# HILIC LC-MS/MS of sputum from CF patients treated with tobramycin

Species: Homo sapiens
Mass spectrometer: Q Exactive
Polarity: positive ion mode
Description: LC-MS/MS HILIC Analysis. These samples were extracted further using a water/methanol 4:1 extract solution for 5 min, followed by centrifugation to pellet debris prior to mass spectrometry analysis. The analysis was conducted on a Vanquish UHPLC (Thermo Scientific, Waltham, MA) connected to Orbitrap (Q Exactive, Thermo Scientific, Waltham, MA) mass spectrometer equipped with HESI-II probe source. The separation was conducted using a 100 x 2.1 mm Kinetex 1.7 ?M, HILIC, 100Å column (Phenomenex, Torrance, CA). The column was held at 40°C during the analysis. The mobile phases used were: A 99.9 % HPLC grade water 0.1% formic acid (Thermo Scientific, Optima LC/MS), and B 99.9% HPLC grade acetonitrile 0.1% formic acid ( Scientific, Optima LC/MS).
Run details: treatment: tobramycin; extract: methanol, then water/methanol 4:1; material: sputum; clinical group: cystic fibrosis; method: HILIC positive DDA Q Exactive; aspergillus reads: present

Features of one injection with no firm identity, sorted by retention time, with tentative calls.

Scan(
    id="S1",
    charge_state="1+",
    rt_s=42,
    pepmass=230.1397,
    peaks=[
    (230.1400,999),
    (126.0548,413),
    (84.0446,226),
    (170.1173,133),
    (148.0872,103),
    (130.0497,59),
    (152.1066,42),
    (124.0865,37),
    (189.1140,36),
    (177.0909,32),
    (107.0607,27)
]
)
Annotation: Ion formula C12H16N5+; adduct and structure open. This scan alone may not settle the call.

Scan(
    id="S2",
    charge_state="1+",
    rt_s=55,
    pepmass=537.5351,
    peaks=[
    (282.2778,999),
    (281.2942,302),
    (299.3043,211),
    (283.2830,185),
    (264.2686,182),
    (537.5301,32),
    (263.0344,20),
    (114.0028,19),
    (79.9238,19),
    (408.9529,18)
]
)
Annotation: Ion C34H69N2O2+, likely [M+H]+ of C34H68N2O2; structure open.

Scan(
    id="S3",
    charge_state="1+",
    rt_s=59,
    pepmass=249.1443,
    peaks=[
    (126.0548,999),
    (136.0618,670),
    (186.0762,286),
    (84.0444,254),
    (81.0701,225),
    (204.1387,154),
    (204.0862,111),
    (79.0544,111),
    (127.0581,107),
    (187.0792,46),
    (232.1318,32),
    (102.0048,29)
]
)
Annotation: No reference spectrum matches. Formula: undetermined. Neutral losses: C2H7N to 204.0862. Fragments with one fitting formula: 136.0618 C5H6N5+, 84.0444 C4H6NO+, 81.0701 C6H9+, 79.0544 C6H7+. Possible markers: 136.0618 (protonated adenine), 84.0444 (glutamate or glutamine fragment).

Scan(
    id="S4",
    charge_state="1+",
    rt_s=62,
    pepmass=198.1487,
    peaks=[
    (123.0806,999,"C8H11O+ (C3H9NO lost)"),
    (198.1489,575,"precursor"),
    (153.1019,560),
    (100.0758,411,"C5H10NO+ (C6H10O lost)"),
    (121.1011,376,"C9H13+ (C2H7NO2 lost)"),
    (181.0971,346),
    (101.0599,313,"C5H9O2+ (C6H11N lost)"),
    (141.0909,259,"C8H13O2+ (C3H7N lost)"),
    (125.0713,241),
    (181.1222,145,"C11H17O2+ (NH3 lost)"),
    (122.0964,143,"C8H12N+ (C3H8O2 lost)"),
    (181.0610,114),
    (98.0965,109,"C6H12N+"),
    (98.0603,93,"C5H8NO+")
]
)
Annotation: Ion C11H20NO2+, likely [M+H]+ of C11H19NO2; structure open. Estimated probability 0.71.

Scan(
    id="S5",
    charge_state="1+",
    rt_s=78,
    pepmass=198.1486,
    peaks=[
    (123.0803,999,"C8H11O+ (C3H9NO lost)"),
    (198.1485,610,"precursor"),
    (121.1010,308,"C9H13+ (C2H7NO2 lost)"),
    (141.0906,290,"C8H13O2+ (C3H7N lost)"),
    (101.0597,275,"C5H9O2+ (C6H11N lost)"),
    (122.0962,241,"C8H12N+ (C3H8O2 lost)"),
    (100.0756,186,"C5H10NO+ (C6H10O lost)"),
    (98.0964,115,"C6H12N+"),
    (124.0839,74),
    (181.1224,74,"C11H17O2+ (NH3 lost)"),
    (174.9380,46),
    (129.1479,44)
]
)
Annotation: Ion C11H20NO2+, likely [M+H]+ of C11H19NO2; structure open. Estimated probability 0.89.

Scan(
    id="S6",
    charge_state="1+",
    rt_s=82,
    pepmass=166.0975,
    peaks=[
    (124.0869,999,"C6H10N3+ (C2H2O lost)"),
    (120.0807,430),
    (166.0975,231,"precursor"),
    (125.0904,116),
    (125.0709,80,"C6H9N2O+ (C2H3N lost)"),
    (121.0841,63),
    (125.1070,18),
    (103.0542,11)
]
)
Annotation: Ion C8H12N3O+, likely [M+H]+ of C8H11N3O; structure open. Estimated probability 0.84.

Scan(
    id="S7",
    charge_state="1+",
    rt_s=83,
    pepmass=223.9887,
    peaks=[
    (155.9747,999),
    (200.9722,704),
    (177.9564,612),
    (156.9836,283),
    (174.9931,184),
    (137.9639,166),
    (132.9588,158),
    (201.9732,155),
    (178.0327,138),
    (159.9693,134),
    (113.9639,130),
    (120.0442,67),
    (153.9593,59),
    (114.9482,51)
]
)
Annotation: Likely inorganic or metal-containing ion. Estimated probability 0.80.

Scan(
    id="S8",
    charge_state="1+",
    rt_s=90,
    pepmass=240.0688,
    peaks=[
    (151.0212,999,"C8H7OS+ (C3H7NO2 lost)"),
    (223.1073,381),
    (195.1133,231),
    (240.0689,168,"precursor"),
    (136.0755,150,"C8H10NO+"),
    (152.0242,139),
    (135.0672,86),
    (98.0600,58,"C5H8NO+"),
    (164.0642,28),
    (126.9866,28),
    (108.0721,24)
]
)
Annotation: Tentative composition C11H14NO3S+. This spectrum alone may not be enough to confirm it. Estimated probability 0.78.
Ranked candidates for C11H13NO3S [M+H]+: O=C(O)C1CSC(Cc2ccc(O)cc2)N1 (in silico) 0.12; none of these 0.88

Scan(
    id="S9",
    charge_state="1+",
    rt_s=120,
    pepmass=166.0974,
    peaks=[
    (124.0869,999,"C6H10N3+ (C2H2O lost)"),
    (120.0807,346),
    (166.0976,236,"precursor"),
    (125.0709,88,"C6H9N2O+ (C2H3N lost)"),
    (125.0905,76),
    (121.0841,57),
    (125.1076,26),
    (125.0825,15)
]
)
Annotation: Ion C8H12N3O+, likely [M+H]+ of C8H11N3O; structure open. Estimated probability 0.85.

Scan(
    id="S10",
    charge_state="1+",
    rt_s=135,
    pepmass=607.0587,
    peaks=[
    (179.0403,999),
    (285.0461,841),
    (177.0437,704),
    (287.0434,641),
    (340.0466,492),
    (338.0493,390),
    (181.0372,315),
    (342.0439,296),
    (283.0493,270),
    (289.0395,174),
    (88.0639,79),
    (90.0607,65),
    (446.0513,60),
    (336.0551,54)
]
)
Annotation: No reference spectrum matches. Ranked ion formulas (unconfirmed): C27H19N4O9S2+ (score 0.08, explains 91%).

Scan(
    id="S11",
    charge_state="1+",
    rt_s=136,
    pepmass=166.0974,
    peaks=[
    (124.0869,999,"C6H10N3+ (C2H2O lost)"),
    (120.0807,319),
    (166.0974,206,"precursor"),
    (125.0907,87),
    (125.0709,83,"C6H9N2O+ (C2H3N lost)"),
    (121.0844,40),
    (125.1073,30),
    (103.0540,18)
]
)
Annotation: Ion C8H12N3O+, likely [M+H]+ of C8H11N3O; structure open. Estimated probability 0.85.

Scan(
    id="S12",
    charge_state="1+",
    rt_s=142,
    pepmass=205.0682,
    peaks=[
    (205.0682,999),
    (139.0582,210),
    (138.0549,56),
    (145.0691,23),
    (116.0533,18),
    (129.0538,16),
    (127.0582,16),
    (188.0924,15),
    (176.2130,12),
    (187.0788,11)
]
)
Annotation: Ion formula C6H14NaO6+; adduct and structure open. This ion alone may not settle the call.

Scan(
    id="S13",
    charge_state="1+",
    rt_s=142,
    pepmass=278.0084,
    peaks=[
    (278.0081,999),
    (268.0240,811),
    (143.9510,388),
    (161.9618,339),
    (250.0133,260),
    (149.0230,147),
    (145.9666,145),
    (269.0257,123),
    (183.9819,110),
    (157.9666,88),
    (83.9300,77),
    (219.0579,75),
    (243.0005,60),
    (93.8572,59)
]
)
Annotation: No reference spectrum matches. Formula: undetermined. Neutral losses: CO to 250.0133, C5H8O4 to 145.9666.

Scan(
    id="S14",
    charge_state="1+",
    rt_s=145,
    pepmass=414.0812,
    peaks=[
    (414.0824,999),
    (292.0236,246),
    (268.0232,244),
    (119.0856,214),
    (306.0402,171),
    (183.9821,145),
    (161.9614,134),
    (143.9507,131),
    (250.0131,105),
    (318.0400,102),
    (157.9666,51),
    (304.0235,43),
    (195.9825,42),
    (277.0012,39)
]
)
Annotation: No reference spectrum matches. Ranked ion formulas (unconfirmed): C12H20N3O11S+ (score 0.68, explains 78%). The first would be C12H19N3O11S as [M+H]+. Under C12H20N3O11S+: assigned ions: 318.0400 C10H12N3O7S+, 304.0235 C9H10N3O7S+, 292.0236 C8H10N3O7S+, 277.0012 C9H9O8S+, 268.0232 C6H10N3O7S+, 250.0131 C6H8N3O6S+, 119.0856 C9H11+. Neutral losses: C6H10O4 to 268.0232.

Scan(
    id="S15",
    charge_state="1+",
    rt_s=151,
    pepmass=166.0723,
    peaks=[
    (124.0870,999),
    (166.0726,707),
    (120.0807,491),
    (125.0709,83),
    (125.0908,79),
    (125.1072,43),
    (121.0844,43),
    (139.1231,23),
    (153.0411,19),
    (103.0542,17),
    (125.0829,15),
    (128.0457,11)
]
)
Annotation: Tentative composition C6H8N5O+. Much of the strong signal is not assigned to this ion.

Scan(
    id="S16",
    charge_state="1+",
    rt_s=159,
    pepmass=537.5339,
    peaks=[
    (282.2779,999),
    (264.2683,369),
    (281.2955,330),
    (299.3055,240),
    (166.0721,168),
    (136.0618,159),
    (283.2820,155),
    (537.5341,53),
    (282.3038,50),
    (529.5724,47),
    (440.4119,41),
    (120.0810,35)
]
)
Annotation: Tentative composition C34H69N2O2+.

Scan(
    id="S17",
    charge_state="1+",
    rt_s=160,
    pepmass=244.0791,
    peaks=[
    (244.0791,999,"precursor"),
    (226.0685,247,"C8H13NNaO5+ (H2O lost)"),
    (123.0806,144,"C8H11O+"),
    (138.0548,76,"C7H8NO2+"),
    (112.0505,33),
    (204.0876,31,"C8H14NO5+ (HNaO lost)"),
    (227.0717,28),
    (84.0443,23,"C4H6NO+"),
    (146.0986,17),
    (240.1366,17)
]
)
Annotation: [M+Na]+ of C8H15NO6; a weak lead is N-acetylglucosamine, CC(=O)NC1C(O)OC(CO)C(O)C1O or something close to it. Likely class: Organooxygen compounds. Estimated probability 0.63.
Ranked candidates for C8H15NO6 [M+Na]+: N-acetylglucosamine, CC(=O)NC1C(O)OC(CO)C(O)C1O 0.15; CN(C=O)C1C(O)OC(CO)C(O)C1O 0.08; N-Acetyl-D-Mannosamine, CC(=O)NC(C=O)C(O)C(O)C(O)CO 0.07; CC(=O)NC1C(O)C(O)OC(CO)C1O 0.05; none of these 0.65

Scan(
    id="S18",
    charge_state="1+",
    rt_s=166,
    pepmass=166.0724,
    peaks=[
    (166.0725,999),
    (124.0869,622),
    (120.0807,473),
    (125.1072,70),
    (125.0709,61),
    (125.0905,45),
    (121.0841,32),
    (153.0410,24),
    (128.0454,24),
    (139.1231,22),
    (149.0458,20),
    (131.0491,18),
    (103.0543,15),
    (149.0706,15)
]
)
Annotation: Tentative composition C6H8N5O+.

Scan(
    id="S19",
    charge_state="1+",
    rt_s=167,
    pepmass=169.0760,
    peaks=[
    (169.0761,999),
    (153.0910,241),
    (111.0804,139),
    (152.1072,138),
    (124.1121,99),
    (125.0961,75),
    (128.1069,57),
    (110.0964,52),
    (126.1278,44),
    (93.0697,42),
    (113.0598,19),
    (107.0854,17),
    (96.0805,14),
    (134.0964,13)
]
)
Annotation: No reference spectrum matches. Formula: undetermined. Fragments with one fitting formula: 107.0854 C8H11+, 93.0697 C7H9+.

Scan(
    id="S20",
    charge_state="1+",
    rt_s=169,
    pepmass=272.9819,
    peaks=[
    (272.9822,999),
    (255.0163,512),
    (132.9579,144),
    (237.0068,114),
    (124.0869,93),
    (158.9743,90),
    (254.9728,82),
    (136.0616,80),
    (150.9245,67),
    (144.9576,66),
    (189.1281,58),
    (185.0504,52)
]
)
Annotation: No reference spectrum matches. Formula: undetermined.

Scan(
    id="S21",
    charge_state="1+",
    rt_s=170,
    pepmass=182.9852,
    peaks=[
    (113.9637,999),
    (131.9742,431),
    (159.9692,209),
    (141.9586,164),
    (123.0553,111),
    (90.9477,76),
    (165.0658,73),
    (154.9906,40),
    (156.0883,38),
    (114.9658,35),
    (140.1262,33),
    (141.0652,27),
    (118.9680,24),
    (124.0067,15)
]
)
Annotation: Likely inorganic or metal-containing ion. Estimated probability 0.80.

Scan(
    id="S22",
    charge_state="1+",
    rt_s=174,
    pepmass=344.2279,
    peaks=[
    (89.0597,999,"C4H9O2+"),
    (133.0859,614,"C6H13O3+"),
    (327.2014,280,"C14H31O8+ (NH3 lost)"),
    (177.1123,101,"C8H17O4+"),
    (106.0863,101),
    (134.0896,63),
    (136.0618,63),
    (328.2055,58),
    (189.9894,46)
]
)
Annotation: Tentatively heptaethylene glycol, OCCOCCOCCOCCOCCOCCOCCO (C14H30O8, [M+NH4]+). Likely class: Organooxygen compounds. Estimated probability 0.66.
Ranked candidates for C14H30O8 [M+NH4]+: heptaethylene glycol, OCCOCCOCCOCCOCCOCCOCCO 0.66; none of these 0.34

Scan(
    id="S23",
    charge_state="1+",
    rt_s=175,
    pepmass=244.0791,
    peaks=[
    (244.0792,999,"precursor"),
    (123.0802,322,"C8H11O+"),
    (226.0694,161,"C8H13NNaO5+ (H2O lost)"),
    (112.0507,82),
    (238.7841,49),
    (87.0738,49),
    (87.1180,41),
    (88.9926,41)
]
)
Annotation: [M+Na]+ of C8H15NO6; probably N-acetylglucosamine, CC(=O)NC1C(O)OC(CO)C(O)C1O or a near isomer. Likely class: Organooxygen compounds. This scan alone may not settle the call. Estimated probability 0.71.
Ranked candidates for C8H15NO6 [M+Na]+: N-acetylglucosamine, CC(=O)NC1C(O)OC(CO)C(O)C1O 0.33; N-Acetyl-D-Mannosamine, CC(=O)NC(C=O)C(O)C(O)C(O)CO 0.05; CC(=O)NC1C(O)C(O)OC(CO)C1O 0.03; none of these 0.59

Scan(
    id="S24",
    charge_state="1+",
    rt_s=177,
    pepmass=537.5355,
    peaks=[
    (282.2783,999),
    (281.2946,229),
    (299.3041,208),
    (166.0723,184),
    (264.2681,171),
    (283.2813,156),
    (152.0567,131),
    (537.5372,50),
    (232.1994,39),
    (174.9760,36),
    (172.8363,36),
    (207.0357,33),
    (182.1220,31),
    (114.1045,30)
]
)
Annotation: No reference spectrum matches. Ranked ion formulas (unconfirmed): C34H69N2O2+ (score 0.56, explains 41%). The first would be C34H68N2O2 as [M+H]+. Under C34H69N2O2+: main product ions: 282.2783 C18H36NO+, 281.2946 C18H37N2+, 264.2681 C18H34N+.

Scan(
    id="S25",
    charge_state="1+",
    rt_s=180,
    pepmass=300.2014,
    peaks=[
    (89.0597,999,"C4H9O2+ (*CCOCCO)"),
    (133.0860,551,"C6H13O3+ (*CCOCCOCCO)"),
    (283.1751,356,"C12H27O7+ (NH3 lost)"),
    (177.1124,200),
    (134.0893,98),
    (284.1780,62),
    (90.0630,37),
    (255.0169,31)
]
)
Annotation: [M+NH4]+ of C12H26O7, probably Hexaethylene glycol, OCCOCCOCCOCCOCCOCCO. Likely class: Organooxygen compounds. Estimated probability 0.72.
Ranked candidates for C12H26O7 [M+NH4]+: Hexaethylene glycol, OCCOCCOCCOCCOCCOCCO 0.72; none of these 0.28

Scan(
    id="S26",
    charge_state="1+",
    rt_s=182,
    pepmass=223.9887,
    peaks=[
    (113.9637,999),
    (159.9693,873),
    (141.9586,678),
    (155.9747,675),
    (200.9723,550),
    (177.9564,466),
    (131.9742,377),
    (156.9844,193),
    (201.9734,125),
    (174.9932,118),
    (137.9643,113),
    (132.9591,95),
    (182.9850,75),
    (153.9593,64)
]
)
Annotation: Likely inorganic or metal-containing ion. Estimated probability 0.80.

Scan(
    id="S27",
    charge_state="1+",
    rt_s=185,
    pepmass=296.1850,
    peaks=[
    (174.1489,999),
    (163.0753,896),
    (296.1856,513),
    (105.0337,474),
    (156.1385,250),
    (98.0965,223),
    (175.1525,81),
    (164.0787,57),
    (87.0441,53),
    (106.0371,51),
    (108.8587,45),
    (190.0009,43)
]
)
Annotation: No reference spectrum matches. Ranked ion formulas (unconfirmed): C16H26NO4+ (score 0.44, explains 77%). Fragments with one fitting formula: 174.1489 C9H20NO2+, 156.1385 C9H18NO+, 98.0965 C6H12N+, 87.0441 C4H7O2+.

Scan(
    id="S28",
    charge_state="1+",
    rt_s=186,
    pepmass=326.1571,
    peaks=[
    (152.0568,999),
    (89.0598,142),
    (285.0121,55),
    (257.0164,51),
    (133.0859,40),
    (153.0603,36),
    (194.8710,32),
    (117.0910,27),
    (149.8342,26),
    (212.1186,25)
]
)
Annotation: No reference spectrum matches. Formula: undetermined. Fragments with one fitting formula: 89.0598 C4H9O2+.

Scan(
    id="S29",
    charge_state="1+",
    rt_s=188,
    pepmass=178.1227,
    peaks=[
    (178.1227,999,"precursor"),
    (119.0490,439,"C8H7O+ (C3H9N lost)"),
    (88.0218,117),
    (91.0544,105,"C7H7+ (C4H9NO lost)"),
    (155.9749,66),
    (120.0529,32),
    (120.9093,29),
    (127.0044,23)
]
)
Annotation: Ion formula C11H16NO+; adduct and structure open. This scan alone may not settle the call. Estimated probability 0.98.
